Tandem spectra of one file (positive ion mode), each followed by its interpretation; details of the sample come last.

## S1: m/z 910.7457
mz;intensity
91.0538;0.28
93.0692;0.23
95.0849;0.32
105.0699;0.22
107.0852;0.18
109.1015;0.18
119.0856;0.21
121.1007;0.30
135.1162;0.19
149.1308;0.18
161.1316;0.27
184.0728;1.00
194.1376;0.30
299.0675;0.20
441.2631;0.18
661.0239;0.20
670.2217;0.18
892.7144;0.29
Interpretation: Small ions: 161.1316 C12H17+, 135.1162 C10H15+, 121.1007 C9H13+, 119.0856 C9H11+, 109.1015 C8H13+, 107.0852 C8H11+, 105.0699 C8H9+, 95.0849 C7H11+, 93.0692 C7H9+, 91.0538 C7H7+. Formula: undetermined. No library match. Eluted at 24.7 min.

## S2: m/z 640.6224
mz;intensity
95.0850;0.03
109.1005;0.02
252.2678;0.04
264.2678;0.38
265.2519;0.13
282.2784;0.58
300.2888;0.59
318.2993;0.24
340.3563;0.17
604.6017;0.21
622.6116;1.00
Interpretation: Likely the lipid Cer 40:0;O3 (C40H81NO4, [M+H]+). Eluted at 24.4 min.
Peak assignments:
622.6116 C40H80NO3+ loss of H2O
604.6017 C40H78NO2+ loss of 2 H2O
340.3563 C22H46NO+
318.2993 C18H40NO3+
300.2888 C18H38NO2+
282.2784 C18H36NO+
265.2519 C18H33O+
264.2678 C18H34N+
252.2678 C17H34N+

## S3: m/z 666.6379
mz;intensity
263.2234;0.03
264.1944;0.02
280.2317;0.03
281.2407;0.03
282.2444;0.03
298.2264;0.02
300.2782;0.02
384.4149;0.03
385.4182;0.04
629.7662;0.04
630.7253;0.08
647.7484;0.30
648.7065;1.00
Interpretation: Best ion formula, uncertain: C42H84NO4+. Some main peaks are unassigned, so the spectrum may be mixed. Eluted at 24.3 min.

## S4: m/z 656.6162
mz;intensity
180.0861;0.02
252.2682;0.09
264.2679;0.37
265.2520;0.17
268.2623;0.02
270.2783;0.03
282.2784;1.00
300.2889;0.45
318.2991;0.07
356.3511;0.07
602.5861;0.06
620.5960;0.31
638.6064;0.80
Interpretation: A weak lead: Cer 40:0;O4, C40H81NO5, [M+H]+. Eluted at 24.3 min.
Peak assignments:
638.6064 C40H80NO4+ loss of H2O
620.5960 C40H78NO3+ loss of 2 H2O
602.5861 C40H76NO2+ loss of 3 H2O
356.3511 C22H46NO2+
318.2991 C18H40NO3+
300.2889 C18H38NO2+
282.2784 C18H36NO+
265.2520 C18H33O+
264.2679 C18H34N+
252.2682 C17H34N+

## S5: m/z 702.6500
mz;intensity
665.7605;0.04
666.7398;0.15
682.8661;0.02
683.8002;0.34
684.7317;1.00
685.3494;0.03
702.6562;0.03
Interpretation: Composition C42H86NO6+; not identified further. What was isolated is the M+2 isotope of that ion. Eluted at 24.2 min.

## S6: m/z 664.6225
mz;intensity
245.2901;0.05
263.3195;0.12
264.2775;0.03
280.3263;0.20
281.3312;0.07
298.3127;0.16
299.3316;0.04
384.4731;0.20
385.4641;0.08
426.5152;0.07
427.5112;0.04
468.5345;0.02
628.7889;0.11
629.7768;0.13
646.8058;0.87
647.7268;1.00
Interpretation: Composition C42H82NO4+; not identified further. A better scan would help confirm this. Some main peaks are unassigned, so the spectrum may be mixed. Eluted at 24.4 min.

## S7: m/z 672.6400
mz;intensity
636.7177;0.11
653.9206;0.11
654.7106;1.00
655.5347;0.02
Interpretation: Best ion formula, uncertain: C41H84NO5+. What was isolated is the M+2 isotope of that ion. Eluted at 24.5 min.

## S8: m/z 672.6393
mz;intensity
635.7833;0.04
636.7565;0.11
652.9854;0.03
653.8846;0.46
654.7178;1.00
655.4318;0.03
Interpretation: Best ion formula, uncertain: C41H84NO5+. What was isolated is the M+2 isotope of that ion. Eluted at 24.3 min.

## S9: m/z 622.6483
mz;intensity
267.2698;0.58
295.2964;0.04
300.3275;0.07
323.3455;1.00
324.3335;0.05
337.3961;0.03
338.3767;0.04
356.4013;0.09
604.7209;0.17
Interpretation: Best ion formula, uncertain: C41H84NO2+. A better scan would help confirm this. Eluted at 24.6 min.

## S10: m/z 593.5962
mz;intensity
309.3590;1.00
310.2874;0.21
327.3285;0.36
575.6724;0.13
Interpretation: Best ion formula, uncertain: C38H77N2O2+. A better scan would help confirm this. Some main peaks are unassigned, so the spectrum may be mixed. Eluted at 24.2 min.

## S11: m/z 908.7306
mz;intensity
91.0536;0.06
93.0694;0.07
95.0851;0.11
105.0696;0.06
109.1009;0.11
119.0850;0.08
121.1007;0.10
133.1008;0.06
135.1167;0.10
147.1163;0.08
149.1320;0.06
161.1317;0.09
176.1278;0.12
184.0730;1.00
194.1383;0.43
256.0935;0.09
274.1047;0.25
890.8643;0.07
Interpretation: Small ions: 161.1317 C12H17+, 149.1320 C11H17+, 147.1163 C11H15+, 135.1167 C10H15+, 133.1008 C10H13+, 121.1007 C9H13+, 119.0850 C9H11+, 109.1009 C8H13+, 105.0696 C8H9+, 95.0851 C7H11+, 93.0694 C7H9+, 91.0536 C7H7+. Formula: undetermined. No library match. Eluted at 24.7 min.

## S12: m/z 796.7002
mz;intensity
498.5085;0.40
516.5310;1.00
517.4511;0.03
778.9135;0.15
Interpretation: Composition C48H94NO7+; not identified further. A better scan would help confirm this. Eluted at 24.4 min.

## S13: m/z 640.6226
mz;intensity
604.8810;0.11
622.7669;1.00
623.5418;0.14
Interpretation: Composition C40H82NO4+; not identified further. A better scan would help confirm this. Some main peaks are unassigned, so the spectrum may be mixed. Eluted at 24.2 min.

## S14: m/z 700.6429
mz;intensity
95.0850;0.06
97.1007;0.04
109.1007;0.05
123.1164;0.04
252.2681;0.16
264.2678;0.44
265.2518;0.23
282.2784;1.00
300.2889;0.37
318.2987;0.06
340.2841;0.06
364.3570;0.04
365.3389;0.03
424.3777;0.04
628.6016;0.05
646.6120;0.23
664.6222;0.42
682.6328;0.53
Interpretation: Ion C42H86NO6+, likely [M+H]+ of C42H85NO6; structure open. Likely class: Sphingolipids. Eluted at 24.3 min.
Peak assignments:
682.6328 C42H84NO5+ loss of H2O
664.6222 C42H82NO4+ loss of 2 H2O
646.6120 C42H80NO3+ loss of 3 H2O
628.6016 C42H78NO2+ loss of H8O4
340.2841 C20H38NO3+
318.2987 C18H40NO3+
300.2889 C18H38NO2+
282.2784 C18H36NO+
265.2518 C18H33O+
264.2678 C18H34N+
252.2681 C17H34N+
123.1164 C9H15+
109.1007 C8H13+
97.1007 C7H13+
95.0850 C7H11+

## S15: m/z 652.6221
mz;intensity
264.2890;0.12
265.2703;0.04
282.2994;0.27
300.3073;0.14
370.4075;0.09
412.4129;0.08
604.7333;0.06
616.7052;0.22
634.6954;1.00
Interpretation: Best ion formula, uncertain: C41H82NO4+. Some main peaks are unassigned, so the spectrum may be mixed. Eluted at 24.4 min.

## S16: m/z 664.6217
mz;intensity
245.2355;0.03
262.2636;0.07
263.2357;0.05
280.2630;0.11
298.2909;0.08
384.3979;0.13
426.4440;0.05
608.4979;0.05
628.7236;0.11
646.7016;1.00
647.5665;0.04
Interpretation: Composition C42H82NO4+; not identified further. A better scan would help confirm this. Some main peaks are unassigned, so the spectrum may be mixed. Eluted at 24.5 min.

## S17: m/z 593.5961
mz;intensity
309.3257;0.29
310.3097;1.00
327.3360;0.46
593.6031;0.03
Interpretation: Likely CCCCCCCCCCCCCCCCCC(=O)NCCNC(=O)CCCCCCCCCCCCCCCCC or a close isomer (C38H76N2O2, [M+H]+). Likely class: Fatty Acyls. Eluted at 24.4 min.
Peak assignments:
593.6031 C38H77N2O2+ (precursor)
327.3360 C20H43N2O+
310.3097 C20H40NO+
309.3257 C20H41N2+
Possible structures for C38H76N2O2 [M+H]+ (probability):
CCCCCCCCCCCCCCCCCC(=O)NCCNC(=O)CCCCCCCCCCCCCCCCC: 0.75
none of these: 0.25

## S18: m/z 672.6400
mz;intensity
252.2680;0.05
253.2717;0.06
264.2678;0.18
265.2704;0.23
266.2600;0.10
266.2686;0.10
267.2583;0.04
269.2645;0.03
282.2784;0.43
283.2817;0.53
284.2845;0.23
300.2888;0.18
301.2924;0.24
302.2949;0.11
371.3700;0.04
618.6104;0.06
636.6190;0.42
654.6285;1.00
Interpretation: Best ion formula, uncertain: C41H84NO5+. What was isolated is the M+2 isotope of that ion. Eluted at 24.5 min.

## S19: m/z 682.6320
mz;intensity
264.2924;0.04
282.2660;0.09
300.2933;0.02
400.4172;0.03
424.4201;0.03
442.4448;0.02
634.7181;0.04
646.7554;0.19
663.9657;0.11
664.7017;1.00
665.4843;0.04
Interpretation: Likely inorganic or metal-containing ion. Eluted at 24.2 min.

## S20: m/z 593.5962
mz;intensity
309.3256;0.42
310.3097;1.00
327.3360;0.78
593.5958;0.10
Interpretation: Likely CCCCCCCCCCCCCCCCCC(=O)NCCNC(=O)CCCCCCCCCCCCCCCCC or a close isomer (C38H76N2O2, [M+H]+). Likely class: Fatty Acyls. Eluted at 24.2 min.
Peak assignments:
593.5958 C38H77N2O2+ (precursor)
327.3360 C20H43N2O+
310.3097 C20H40NO+
309.3256 C20H41N2+
Possible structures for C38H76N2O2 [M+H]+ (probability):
CCCCCCCCCCCCCCCCCC(=O)NCCNC(=O)CCCCCCCCCCCCCCCCC: 0.75
none of these: 0.25

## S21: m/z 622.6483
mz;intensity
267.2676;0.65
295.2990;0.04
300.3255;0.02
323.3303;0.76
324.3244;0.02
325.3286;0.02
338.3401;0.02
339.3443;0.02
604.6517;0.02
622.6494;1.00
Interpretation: Best ion formula, uncertain: C41H84NO2+. Eluted at 24.6 min.
Peak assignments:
622.6494 C41H84NO2+ (precursor)
323.3303 C22H43O+
295.2990 C20H39O+
267.2676 C18H35O+

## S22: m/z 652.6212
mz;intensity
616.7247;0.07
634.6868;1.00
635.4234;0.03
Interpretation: Likely inorganic or metal-containing ion. A better scan would help confirm this. Eluted at 24.3 min.

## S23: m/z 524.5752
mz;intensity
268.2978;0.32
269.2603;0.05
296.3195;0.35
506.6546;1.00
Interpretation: Best ion formula, uncertain: C35H74NO+. A better scan would help confirm this. Eluted at 24.6 min.

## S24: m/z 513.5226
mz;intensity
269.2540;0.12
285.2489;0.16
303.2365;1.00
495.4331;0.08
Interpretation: Composition C33H69O3+; not identified further. A better scan would help confirm this. Some main peaks are unassigned, so the spectrum may be mixed. Eluted at 24.5 min.

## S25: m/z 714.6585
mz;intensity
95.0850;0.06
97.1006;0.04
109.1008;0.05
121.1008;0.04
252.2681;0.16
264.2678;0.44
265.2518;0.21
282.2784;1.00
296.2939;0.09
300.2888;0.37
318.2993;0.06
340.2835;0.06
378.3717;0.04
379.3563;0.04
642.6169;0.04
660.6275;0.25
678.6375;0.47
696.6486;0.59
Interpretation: A weak lead: Cer 43:0;O5, C43H87NO6, [M+H]+. Eluted at 24.7 min.
Peak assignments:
696.6486 C43H86NO5+ loss of H2O
678.6375 C43H84NO4+ loss of 2 H2O
660.6275 C43H82NO3+ loss of 3 H2O
642.6169 C43H80NO2+ loss of H8O4
379.3563 C25H47O2+
378.3717 C25H48NO+
340.2835 C20H38NO3+
318.2993 C18H40NO3+
300.2888 C18H38NO2+
296.2939 C19H38NO+
282.2784 C18H36NO+
265.2518 C18H33O+
264.2678 C18H34N+
252.2681 C17H34N+
109.1008 C8H13+
97.1006 C7H13+
95.0850 C7H11+

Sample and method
Source given for the study: soil microbial community
MS platform: LTQ Orbitrap Velos Pro
Material: arid grassland soil
Time: 20 min after wet-up
Treatment: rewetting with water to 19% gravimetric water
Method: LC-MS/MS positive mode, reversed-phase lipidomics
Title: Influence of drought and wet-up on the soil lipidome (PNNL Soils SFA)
Keywords: soil lipidomics, drought, wet-up
